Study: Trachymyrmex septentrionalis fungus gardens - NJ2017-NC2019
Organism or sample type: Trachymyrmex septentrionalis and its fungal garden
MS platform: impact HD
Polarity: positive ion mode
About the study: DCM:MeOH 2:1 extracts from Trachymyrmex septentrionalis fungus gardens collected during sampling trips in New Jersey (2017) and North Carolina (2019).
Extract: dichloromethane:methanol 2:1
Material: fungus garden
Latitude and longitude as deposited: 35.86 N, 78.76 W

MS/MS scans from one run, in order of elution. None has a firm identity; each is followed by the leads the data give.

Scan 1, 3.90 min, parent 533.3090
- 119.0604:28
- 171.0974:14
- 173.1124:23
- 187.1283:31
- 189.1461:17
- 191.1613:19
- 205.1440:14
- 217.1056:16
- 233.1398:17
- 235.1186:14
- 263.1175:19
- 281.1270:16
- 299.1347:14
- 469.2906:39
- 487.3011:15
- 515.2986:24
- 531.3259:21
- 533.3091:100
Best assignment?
Neutral losses: H2O to 515.2986. Small ions: 119.0604 C7H7N2+.

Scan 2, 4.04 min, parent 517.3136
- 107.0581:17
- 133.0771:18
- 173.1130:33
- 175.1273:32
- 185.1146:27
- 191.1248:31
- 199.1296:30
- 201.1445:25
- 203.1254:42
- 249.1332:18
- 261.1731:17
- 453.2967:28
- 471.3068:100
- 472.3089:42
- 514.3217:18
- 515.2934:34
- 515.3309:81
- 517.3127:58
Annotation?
Neutral losses: CH2O2 to 471.3068, CH2O2 + H2O to 453.2967.

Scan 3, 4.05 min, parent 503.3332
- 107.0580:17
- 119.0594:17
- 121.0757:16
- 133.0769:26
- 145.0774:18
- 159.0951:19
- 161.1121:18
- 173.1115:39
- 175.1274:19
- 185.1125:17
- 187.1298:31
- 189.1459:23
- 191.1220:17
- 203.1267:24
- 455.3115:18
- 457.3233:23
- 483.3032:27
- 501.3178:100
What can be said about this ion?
Small ions: 121.0757 C7H9N2+.

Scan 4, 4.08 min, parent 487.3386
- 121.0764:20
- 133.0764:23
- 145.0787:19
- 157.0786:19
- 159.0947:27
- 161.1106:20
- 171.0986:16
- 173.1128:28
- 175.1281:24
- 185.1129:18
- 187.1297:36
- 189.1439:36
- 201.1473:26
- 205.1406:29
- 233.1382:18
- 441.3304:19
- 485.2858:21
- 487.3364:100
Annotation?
Small ions: 133.0764 C8H9N2+, 121.0764 C7H9N2+.

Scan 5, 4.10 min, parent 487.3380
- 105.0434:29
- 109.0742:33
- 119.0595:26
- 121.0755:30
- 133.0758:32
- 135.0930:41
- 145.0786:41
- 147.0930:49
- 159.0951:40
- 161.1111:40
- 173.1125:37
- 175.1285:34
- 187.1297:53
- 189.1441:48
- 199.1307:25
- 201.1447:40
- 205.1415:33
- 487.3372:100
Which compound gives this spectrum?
Small ions: 133.0758 C8H9N2+, 121.0755 C7H9N2+.

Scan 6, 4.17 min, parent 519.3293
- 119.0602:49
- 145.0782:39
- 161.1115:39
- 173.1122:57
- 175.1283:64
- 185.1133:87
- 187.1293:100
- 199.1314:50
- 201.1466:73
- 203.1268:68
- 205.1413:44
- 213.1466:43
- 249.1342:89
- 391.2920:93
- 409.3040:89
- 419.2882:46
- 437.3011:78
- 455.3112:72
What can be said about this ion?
Neutral losses: CH2O2 + H2O to 455.3112. Small ions: 119.0602 C7H7N2+.

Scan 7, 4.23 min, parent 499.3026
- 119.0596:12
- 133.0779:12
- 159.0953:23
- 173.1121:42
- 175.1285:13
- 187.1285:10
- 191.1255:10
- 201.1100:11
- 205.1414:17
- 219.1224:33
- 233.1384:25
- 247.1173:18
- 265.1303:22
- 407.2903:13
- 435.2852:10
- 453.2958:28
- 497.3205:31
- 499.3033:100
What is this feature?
Neutral losses: CH2O2 to 453.2958, CH2O2 + H2O to 435.2852.

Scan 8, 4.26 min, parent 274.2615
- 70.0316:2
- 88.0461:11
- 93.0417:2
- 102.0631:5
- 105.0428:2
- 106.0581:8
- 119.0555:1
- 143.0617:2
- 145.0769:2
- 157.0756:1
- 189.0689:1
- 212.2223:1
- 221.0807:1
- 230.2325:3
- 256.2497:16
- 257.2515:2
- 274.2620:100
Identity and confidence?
Neutral losses: H2O to 256.2497.
